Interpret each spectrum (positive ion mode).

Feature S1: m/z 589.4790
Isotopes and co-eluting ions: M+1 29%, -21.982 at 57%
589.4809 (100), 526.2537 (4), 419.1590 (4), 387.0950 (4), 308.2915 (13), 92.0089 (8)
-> Tentative composition C35H66NaO5+. This ion alone may not settle the call. It comes off at 20.8 min. Energy setting: 30.

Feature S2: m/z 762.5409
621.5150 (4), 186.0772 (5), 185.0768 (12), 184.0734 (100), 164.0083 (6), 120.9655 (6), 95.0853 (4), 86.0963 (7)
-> Tentative composition C42H78NNaO7P+. This ion alone may not settle the call. The spectrum may be mixed. It comes off at 20.9 min. Energy setting: 30.
Peak assignments: 164.0083 C2H8NNaO4P+; 95.0853 C7H11+; 86.0963 C5H12N+

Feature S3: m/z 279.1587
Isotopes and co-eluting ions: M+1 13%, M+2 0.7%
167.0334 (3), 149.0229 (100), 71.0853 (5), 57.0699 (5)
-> [M+H]+ of C16H22O4; best candidate, uncertain: MEHP, CCCCC(CC)COC(=O)c1ccccc1C(=O)O. Likely class: Benzene and substituted derivatives. It comes off at 20.7 min. Energy setting: 30.
Peak assignments: 149.0229 C8H5O3+; 71.0853 C5H11+; 57.0699 C4H9+
Chance of each structure for C16H22O4 [M+H]+: MEHP, CCCCC(CC)COC(=O)c1ccccc1C(=O)O 0.66; Octyl hydrogen phthalate, CCCCCCCCOC(=O)c1ccccc1C(=O)O 0.04; not listed 0.30

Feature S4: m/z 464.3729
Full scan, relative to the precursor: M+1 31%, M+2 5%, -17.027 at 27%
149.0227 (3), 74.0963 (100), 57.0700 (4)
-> Tentative composition C28H50NO4+. It comes off at 20.7 min. Energy setting: 30.
Peak assignments: 74.0963 C4H12N+

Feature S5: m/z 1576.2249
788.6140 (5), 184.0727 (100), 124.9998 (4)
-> Lipid PC 36:1 (C44H86NO8P, [2M+H]+); chains and positions are not fixed. This ion alone may not settle the call. It comes off at 20.8 min. Energy setting: 30.
Peak assignments: 184.0727 C5H15NO4P+

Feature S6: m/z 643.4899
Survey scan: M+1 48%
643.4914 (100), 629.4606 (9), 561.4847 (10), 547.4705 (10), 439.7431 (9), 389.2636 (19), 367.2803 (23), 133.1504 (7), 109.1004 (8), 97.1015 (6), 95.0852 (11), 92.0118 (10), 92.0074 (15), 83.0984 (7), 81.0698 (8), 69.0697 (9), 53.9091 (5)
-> Tentative composition C38H68NaO6+. A better scan would help confirm this. It comes off at 20.9 min. Energy setting: 30.
Peak assignments: 643.4914 C38H68NaO6+ (precursor); 547.4705 C35H63O4+; 367.2803 C20H40NaO4+; 109.1004 C8H13+; 97.1015 C7H13+; 95.0852 C7H11+; 81.0698 C6H9+; 69.0697 C5H9+

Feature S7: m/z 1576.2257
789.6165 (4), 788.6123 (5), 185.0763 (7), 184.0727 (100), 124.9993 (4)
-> Likely the lipid PC 36:1 (C44H86NO8P, [2M+H]+). This ion alone may not settle the call. It comes off at 20.9 min. Energy setting: 30.
Peak assignments: 184.0727 C5H15NO4P+; 124.9993 C2H6O4P+

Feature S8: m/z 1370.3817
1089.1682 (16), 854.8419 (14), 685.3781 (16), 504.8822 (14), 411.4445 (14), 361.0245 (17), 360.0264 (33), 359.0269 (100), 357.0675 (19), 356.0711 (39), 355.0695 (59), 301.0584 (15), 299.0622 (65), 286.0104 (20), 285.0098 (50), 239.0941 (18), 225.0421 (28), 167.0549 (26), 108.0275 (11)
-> Reads as siloxane background ion. It comes off at 20.8 min. Energy setting: 30.

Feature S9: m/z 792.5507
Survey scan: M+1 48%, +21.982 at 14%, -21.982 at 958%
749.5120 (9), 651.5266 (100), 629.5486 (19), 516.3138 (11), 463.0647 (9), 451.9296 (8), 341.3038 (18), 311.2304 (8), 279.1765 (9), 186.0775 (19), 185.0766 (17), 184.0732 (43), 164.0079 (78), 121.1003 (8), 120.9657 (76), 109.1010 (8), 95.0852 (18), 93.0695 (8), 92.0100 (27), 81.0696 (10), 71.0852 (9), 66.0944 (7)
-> The ion is C43H80NNaO8P+. Likely class: Glycerophospholipids. It comes off at 20.9 min. Energy setting: 30.
Peak assignments: 629.5486 C41H73O4+; 341.3038 C21H41O3+; 164.0079 C2H8NNaO4P+; 121.1003 C9H13+; 109.1010 C8H13+; 95.0852 C7H11+; 93.0695 C7H9+; 92.0100 C3H3NNaO+; 81.0696 C6H9+; 71.0852 C5H11+

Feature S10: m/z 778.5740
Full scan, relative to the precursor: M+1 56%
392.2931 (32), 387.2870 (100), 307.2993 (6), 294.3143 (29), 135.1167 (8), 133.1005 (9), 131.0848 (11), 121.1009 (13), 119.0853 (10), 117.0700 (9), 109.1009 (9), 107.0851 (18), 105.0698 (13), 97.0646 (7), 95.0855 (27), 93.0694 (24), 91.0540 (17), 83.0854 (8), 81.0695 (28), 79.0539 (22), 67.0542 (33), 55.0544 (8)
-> The ion is C45H81NO7P+. It comes off at 20.8 min. Energy setting: 30.
Peak assignments: 392.2931 C27H38NO+; 307.2993 C21H39O+; 294.3143 C20H40N+; 135.1167 C10H15+; 133.1005 C10H13+; 131.0848 C10H11+; 121.1009 C9H13+; 119.0853 C9H11+; 117.0700 C9H9+; 109.1009 C8H13+; 107.0851 C8H11+; 105.0698 C8H9+; 97.0646 C6H9O+; 95.0855 C7H11+; 93.0694 C7H9+; 91.0540 C7H7+; 83.0854 C6H11+; 81.0695 C6H9+; 79.0539 C6H7+; 67.0542 C5H7+; 55.0544 C4H7+

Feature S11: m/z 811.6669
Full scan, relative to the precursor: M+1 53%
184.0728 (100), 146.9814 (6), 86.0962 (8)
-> Likely the lipid SM 42:3;O2 (C47H91N2O6P, [M+H]+). It comes off at 20.9 min. Energy setting: 30.
Peak assignments: 184.0728 C5H15NO4P+; 86.0962 C5H12N+

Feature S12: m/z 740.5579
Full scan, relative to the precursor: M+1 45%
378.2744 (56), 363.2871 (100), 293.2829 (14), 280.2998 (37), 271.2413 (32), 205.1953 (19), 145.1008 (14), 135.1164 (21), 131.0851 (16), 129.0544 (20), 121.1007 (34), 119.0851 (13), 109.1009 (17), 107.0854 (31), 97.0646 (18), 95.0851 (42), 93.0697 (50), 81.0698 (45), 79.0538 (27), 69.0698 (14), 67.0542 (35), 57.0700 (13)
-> The ion is C42H79NO7P+. It comes off at 20.9 min. Energy setting: 30.
Peak assignments: 378.2744 C23H38O4+•; 293.2829 C20H37O+; 280.2998 C19H38N+; 271.2413 C20H31+; 205.1953 C15H25+; 145.1008 C11H13+; 135.1164 C10H15+; 131.0851 C10H11+; 129.0544 C6H9O3+; 121.1007 C9H13+; 119.0851 C9H11+; 109.1009 C8H13+; 107.0854 C8H11+; 97.0646 C6H9O+; 95.0851 C7H11+; 93.0697 C7H9+; 81.0698 C6H9+; 79.0538 C6H7+; 69.0698 C5H9+; 67.0542 C5H7+; 57.0700 C4H9+

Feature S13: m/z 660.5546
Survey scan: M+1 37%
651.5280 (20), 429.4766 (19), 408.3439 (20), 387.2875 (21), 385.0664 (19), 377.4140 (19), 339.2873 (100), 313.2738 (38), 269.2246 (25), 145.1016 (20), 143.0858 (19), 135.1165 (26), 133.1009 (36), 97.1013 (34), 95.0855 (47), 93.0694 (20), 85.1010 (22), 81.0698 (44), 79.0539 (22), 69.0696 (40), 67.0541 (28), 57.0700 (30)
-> Tentative composition C41H74NO5+. It comes off at 20.8 min. Energy setting: 30.
Peak assignments: 387.2875 C25H39O3+; 377.4140 C27H53+; 313.2738 C19H37O3+; 145.1016 C11H13+; 143.0858 C11H11+; 135.1165 C10H15+; 133.1009 C10H13+; 97.1013 C7H13+; 95.0855 C7H11+; 93.0694 C7H9+; 85.1010 C6H13+; 81.0698 C6H9+; 79.0539 C6H7+; 69.0696 C5H9+; 67.0541 C5H7+; 57.0700 C4H9+

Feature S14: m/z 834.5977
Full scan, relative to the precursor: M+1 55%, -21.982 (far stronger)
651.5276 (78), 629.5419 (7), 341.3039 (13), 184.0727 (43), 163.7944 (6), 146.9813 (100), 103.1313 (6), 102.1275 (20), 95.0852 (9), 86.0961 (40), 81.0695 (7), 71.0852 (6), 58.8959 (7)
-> C46H86NNaO8P+; most likely C46H86NO8P as [M+Na]+. No structure assigned. It comes off at 20.6 min. Energy setting: 30.
Peak assignments: 341.3039 C21H41O3+; 146.9813 C2H5NaO4P+; 102.1275 C6H16N+; 95.0852 C7H11+; 86.0961 C5H12N+; 81.0695 C6H9+; 71.0852 C5H11+

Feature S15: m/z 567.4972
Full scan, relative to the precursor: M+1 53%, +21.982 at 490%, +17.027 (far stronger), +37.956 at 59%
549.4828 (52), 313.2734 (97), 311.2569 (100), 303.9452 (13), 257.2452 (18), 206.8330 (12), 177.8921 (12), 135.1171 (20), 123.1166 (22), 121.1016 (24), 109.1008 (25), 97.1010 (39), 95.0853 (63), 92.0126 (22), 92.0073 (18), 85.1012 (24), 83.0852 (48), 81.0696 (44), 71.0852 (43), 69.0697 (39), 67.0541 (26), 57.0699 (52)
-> C35H67O5+; most likely C35H66O5 as [M+H]+. No structure assigned. It comes off at 20.9 min. Energy setting: 30.
Peak assignments: 313.2734 C19H37O3+; 311.2569 C19H35O3+; 135.1171 C10H15+; 123.1166 C9H15+; 121.1016 C9H13+; 109.1008 C8H13+; 97.1010 C7H13+; 95.0853 C7H11+; 85.1012 C6H13+; 83.0852 C6H11+; 81.0696 C6H9+; 71.0852 C5H11+; 69.0697 C5H9+; 67.0541 C5H7+; 57.0699 C4H9+

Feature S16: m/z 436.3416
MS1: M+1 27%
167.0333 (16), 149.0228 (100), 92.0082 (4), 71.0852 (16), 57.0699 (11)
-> C26H46NO4+; most likely C26H42O4 as [M+NH4]+. No structure assigned. It comes off at 20.6 min. Energy setting: 30.
Peak assignments: 167.0333 C8H7O4+; 149.0228 C8H5O3+; 71.0852 C5H11+; 57.0699 C4H9+
Chance of each structure for C26H42O4 [M+NH4]+: Dinonyl phthalate, CCCCCCCCCOC(=O)c1ccccc1C(=O)OCCCCCCCCC 0.11; Octyl decyl phthalate, CCCCCCCCCCOC(=O)c1ccccc1C(=O)OCCCCCCCC 0.05; 1-O-heptyl 2-O-undecyl benzene-1,2-dicarboxylate, CCCCCCCCCCCOC(=O)c1ccccc1C(=O)OCCCCCCC 0.04; bis(2-ethylheptyl) benzene-1,2-dicarboxylate, CCCCCC(CC)COC(=O)c1ccccc1C(=O)OCC(CC)CCCCC 0.03; not listed 0.77

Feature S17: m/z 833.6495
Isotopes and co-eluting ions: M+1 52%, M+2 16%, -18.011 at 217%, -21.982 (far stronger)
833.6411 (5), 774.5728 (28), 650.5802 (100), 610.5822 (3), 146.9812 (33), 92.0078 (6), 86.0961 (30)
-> The ion is C47H91N2NaO6P+. It comes off at 20.9 min. Energy setting: 30.

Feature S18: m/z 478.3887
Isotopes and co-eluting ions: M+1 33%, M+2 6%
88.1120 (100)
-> Tentative composition C29H52NO4+. It comes off at 20.6 min. Energy setting: 30.
Peak assignments: 88.1120 C5H14N+

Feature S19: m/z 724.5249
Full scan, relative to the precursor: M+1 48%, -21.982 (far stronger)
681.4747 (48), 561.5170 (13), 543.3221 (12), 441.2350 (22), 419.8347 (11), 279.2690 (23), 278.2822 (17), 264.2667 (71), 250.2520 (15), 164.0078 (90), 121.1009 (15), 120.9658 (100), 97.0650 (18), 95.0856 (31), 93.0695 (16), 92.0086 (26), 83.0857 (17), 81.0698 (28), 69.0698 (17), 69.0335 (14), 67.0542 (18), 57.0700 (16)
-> The ion is C39H76NNaO7P+. Likely class: Glycerophospholipids. It comes off at 20.7 min. Energy setting: 30.
Peak assignments: 441.2350 C21H39NaO6P+; 250.2520 C17H32N+; 164.0078 C2H8NNaO4P+; 121.1009 C9H13+; 97.0650 C6H9O+; 95.0856 C7H11+; 93.0695 C7H9+; 83.0857 C6H11+; 81.0698 C6H9+; 69.0698 C5H9+; 69.0335 C4H5O+; 67.0542 C5H7+; 57.0700 C4H9+

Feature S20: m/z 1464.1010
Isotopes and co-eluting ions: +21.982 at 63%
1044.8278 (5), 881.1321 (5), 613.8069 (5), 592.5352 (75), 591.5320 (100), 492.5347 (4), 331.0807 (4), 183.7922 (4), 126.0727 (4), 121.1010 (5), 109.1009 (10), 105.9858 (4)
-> Tentative composition C80H157N2O16P2+. This ion alone may not settle the call. Much of the strong signal is not assigned to this ion. It comes off at 20.7 min. Energy setting: 30.

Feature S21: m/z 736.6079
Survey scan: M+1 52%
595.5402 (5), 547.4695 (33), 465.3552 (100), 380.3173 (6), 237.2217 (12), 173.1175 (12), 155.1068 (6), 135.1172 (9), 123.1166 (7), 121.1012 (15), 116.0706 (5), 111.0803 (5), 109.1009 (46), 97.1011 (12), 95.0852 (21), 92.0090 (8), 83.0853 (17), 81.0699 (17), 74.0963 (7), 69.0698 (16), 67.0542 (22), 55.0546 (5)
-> Tentative composition C44H82NO7+. It comes off at 20.7 min. Energy setting: 30.
Peak assignments: 547.4695 C35H63O4+; 465.3552 C28H49O5+; 237.2217 C16H29O+; 173.1175 C9H17O3+; 155.1068 C9H15O2+; 135.1172 C10H15+; 123.1166 C9H15+; 121.1012 C9H13+; 111.0803 C7H11O+; 109.1009 C8H13+; 97.1011 C7H13+; 95.0852 C7H11+; 83.0853 C6H11+; 81.0699 C6H9+; 69.0698 C5H9+; 67.0542 C5H7+; 55.0546 C4H7+

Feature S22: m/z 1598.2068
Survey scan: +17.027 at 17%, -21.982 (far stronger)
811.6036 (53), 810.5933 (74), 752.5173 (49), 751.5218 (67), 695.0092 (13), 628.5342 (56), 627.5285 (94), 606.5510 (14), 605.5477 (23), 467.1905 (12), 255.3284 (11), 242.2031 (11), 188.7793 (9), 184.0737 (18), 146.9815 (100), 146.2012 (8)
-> Tentative composition C88H172N2NaO16P2+. This ion alone may not settle the call. Much of the strong signal is not assigned to this ion. It comes off at 20.8 min. Energy setting: 30.

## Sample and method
Organism or sample type: Mus musculus
Acquired on: Thermo Q Exactive Orbitrap
Material: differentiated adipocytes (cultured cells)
Strain: 3T3-L1
Dose: 100 uM
Time: 96 h
Treatment: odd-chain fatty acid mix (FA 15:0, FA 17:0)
Genotype: wild type
Study: Quantifying acyl-chain diversity in isobaric compound lipids containing monomethyl branched-chain fatty acids
Repository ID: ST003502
